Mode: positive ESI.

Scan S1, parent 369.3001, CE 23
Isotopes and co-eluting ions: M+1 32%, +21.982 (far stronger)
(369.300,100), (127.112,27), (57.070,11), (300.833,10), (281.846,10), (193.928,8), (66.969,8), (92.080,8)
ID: Tentative composition C22H41O4+. This scan alone may not settle the call. Retention time: 22.3 min.

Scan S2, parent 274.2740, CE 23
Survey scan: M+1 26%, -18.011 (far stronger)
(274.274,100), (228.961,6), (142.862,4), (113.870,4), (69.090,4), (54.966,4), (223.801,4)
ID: Tentative composition C16H36NO2+. Retention time: 22.4 min.

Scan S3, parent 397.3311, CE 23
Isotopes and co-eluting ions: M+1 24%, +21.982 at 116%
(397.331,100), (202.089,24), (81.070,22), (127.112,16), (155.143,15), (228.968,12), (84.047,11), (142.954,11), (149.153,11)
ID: The ion is C24H45O4+. This scan alone may not settle the call. Retention time: 22.4 min.

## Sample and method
Organism: Homo sapiens
Acquired on: Thermo Orbitrap Exploris 240
Preparation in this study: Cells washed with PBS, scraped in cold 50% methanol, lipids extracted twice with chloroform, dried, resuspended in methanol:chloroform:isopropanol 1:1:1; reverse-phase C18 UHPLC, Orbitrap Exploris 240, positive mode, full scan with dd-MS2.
Treatment: HCMV infection (TB40/E-GFP)
Time: 24 hours post infection
Strain: HFF-hTERT fibroblasts
Material: cultured fibroblast cells
Data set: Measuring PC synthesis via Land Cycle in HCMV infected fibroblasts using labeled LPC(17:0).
